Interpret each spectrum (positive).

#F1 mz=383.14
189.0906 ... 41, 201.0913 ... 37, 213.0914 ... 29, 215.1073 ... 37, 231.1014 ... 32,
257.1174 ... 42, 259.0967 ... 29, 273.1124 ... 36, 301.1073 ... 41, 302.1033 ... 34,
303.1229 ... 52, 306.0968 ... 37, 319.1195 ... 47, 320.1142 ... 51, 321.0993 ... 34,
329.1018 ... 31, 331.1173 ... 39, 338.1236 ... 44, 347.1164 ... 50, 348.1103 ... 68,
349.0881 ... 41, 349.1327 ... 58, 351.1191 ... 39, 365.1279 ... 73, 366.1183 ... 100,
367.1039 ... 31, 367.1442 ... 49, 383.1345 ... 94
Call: Reads as metal adduct ion. Retention 3.0 min.

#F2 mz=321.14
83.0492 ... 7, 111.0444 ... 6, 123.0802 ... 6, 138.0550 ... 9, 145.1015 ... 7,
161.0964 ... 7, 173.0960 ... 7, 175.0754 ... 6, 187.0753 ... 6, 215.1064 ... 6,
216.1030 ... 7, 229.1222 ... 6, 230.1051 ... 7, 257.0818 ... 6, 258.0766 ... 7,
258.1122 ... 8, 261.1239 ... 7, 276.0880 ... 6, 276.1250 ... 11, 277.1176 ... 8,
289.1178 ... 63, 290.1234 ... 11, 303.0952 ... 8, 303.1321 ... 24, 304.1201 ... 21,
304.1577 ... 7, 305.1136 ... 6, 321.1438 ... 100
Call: No annotation. Retention 3.0 min.

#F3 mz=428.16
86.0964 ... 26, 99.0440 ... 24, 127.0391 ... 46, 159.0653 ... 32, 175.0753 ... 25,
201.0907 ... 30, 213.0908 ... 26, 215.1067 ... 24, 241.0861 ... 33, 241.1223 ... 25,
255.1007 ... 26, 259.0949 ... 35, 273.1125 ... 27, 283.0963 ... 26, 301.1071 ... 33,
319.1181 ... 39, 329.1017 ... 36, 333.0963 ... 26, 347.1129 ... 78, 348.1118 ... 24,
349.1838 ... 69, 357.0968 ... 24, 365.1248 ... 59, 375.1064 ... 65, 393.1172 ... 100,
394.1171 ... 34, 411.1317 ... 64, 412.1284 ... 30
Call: By mass alone: 86.0964 C5H12N+. Retention 3.0 min.

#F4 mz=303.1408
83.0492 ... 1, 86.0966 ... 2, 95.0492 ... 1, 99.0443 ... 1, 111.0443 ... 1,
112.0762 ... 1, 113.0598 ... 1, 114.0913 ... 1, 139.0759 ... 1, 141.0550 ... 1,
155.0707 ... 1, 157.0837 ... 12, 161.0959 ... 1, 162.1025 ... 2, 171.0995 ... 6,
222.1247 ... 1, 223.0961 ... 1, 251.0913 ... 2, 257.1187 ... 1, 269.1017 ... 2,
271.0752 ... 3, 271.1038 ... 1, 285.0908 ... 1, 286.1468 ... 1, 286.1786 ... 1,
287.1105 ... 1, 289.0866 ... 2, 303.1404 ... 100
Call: By mass alone: 86.0966 C5H12N+. Retention 3.0 min.

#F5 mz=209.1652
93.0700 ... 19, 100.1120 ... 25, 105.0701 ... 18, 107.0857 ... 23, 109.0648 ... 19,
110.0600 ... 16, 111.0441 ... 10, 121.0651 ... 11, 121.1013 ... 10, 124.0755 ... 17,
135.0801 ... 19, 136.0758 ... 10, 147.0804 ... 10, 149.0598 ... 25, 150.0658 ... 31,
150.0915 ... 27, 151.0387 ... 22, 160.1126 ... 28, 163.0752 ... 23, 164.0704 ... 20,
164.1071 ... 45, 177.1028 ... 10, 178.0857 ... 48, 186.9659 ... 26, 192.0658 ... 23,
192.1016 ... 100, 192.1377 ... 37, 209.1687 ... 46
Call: By mass alone: 121.1013 C9H13+, 107.0857 C8H11+, 105.0701 C8H9+, 100.1120 C6H14N+, 93.0700 C7H9+. Retention 3.0 min.

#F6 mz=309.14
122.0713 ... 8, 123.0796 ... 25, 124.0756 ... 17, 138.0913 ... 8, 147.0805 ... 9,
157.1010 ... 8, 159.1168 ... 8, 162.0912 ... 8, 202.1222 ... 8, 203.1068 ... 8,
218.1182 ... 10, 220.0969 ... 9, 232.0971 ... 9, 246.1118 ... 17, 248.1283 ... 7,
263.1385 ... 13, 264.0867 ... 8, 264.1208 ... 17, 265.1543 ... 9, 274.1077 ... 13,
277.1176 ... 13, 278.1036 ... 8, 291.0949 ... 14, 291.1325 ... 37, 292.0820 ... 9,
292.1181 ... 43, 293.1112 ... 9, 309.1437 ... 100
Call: Likely calcium adduct ion: CaC12H29O4S+. Retention 3.0 min.

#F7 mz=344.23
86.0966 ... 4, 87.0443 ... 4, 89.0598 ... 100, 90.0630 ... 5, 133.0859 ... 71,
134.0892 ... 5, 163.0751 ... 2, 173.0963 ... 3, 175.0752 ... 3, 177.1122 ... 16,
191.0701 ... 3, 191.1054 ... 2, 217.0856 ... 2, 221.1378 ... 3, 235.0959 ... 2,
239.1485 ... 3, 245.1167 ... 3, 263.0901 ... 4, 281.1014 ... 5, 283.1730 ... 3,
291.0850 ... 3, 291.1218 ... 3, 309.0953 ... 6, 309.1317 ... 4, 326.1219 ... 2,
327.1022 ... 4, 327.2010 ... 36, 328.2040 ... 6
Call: By mass alone: 89.0598 C4H9O2+. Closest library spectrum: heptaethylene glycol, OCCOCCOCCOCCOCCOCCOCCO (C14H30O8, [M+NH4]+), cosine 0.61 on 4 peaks; too weak to name it. Retention 3.0 min.

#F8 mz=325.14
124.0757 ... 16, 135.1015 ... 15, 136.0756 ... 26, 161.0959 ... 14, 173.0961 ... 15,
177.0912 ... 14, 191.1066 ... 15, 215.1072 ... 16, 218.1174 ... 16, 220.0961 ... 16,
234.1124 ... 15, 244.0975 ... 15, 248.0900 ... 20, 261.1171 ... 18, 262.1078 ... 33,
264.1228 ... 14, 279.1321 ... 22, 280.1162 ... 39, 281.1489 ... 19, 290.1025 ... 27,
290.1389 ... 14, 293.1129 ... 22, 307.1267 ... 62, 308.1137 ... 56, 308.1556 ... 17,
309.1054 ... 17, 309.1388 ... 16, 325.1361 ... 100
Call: By mass alone: 135.1015 C6H15O3+. Retention 3.0 min.

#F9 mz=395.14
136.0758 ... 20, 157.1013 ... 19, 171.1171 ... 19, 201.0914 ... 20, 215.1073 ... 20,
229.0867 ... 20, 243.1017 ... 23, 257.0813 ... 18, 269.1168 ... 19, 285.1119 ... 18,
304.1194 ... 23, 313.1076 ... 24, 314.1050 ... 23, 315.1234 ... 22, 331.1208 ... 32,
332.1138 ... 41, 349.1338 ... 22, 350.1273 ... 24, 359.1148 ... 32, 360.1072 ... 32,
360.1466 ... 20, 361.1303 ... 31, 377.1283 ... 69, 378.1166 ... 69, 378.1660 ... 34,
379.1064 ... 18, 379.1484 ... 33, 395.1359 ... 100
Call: By mass alone: 171.1171 C13H15+, 157.1013 C12H13+. Retention 3.0 min.

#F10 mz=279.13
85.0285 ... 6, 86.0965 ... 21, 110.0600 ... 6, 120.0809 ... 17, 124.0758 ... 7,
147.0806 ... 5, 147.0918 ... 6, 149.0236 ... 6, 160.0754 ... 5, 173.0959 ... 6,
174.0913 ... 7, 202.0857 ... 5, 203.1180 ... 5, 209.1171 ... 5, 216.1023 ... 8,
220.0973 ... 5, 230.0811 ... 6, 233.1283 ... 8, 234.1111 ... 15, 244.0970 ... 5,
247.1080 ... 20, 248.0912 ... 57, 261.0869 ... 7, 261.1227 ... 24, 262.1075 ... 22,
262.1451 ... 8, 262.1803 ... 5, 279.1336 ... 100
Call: Likely calcium adduct ion: CaC11H27O3S+. Retention 3.0 min.

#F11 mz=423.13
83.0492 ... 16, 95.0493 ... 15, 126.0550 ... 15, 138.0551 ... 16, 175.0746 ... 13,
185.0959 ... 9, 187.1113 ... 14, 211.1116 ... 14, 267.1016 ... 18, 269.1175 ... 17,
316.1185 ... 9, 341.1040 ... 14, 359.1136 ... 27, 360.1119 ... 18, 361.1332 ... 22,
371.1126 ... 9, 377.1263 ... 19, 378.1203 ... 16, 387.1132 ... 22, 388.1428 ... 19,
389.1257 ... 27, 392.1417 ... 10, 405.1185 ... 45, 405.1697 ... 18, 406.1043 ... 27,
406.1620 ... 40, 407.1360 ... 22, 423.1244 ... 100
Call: Not annotated. Retention 3.1 min.

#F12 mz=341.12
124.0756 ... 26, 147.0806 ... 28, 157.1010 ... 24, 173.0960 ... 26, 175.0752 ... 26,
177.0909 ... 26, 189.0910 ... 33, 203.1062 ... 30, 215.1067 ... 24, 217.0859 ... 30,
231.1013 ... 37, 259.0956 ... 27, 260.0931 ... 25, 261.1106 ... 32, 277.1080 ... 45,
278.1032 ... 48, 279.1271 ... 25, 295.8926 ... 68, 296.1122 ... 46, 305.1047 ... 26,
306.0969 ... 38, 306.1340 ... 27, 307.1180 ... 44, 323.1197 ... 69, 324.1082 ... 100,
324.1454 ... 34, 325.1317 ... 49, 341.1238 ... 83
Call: By mass alone: 157.1010 C12H13+. Retention 3.1 min.

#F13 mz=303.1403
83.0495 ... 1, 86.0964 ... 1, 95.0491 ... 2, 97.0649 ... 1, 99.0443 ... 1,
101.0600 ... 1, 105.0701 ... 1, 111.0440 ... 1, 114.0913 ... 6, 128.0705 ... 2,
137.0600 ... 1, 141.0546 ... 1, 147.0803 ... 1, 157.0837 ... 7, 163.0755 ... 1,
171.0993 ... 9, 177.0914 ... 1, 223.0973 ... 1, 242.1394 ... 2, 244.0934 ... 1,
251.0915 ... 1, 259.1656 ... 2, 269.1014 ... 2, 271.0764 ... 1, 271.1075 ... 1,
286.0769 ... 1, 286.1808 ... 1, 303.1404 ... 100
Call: By mass alone: 105.0701 C8H9+, 86.0964 C5H12N+. Retention 3.1 min.

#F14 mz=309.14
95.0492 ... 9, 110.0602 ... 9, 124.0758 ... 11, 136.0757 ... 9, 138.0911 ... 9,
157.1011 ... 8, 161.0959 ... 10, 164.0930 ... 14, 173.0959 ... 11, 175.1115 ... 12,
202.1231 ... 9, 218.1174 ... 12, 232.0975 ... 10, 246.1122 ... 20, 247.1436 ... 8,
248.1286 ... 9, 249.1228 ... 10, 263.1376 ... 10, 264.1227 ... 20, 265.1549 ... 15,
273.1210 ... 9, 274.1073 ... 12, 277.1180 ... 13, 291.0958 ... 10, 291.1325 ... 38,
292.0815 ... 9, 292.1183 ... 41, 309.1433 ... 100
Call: By mass alone: 157.1011 C12H13+. Retention 3.1 min.

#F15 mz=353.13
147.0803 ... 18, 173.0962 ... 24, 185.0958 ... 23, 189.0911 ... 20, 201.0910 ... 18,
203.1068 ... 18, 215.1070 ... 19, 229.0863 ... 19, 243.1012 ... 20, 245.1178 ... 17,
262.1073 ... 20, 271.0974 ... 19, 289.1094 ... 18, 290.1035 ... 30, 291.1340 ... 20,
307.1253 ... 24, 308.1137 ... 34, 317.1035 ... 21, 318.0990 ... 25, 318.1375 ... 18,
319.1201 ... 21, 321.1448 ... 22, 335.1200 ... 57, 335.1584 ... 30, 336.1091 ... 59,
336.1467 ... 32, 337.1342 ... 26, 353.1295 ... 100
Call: No confident match or formula. Retention 3.1 min.

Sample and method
Source given for the study: environmental samples
Instrument: Q Exactive
Preparation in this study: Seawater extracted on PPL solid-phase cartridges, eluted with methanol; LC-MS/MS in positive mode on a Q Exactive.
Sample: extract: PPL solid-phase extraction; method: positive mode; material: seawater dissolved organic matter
Project: Marine DOM Hawaii K-Bay Survey
Tags: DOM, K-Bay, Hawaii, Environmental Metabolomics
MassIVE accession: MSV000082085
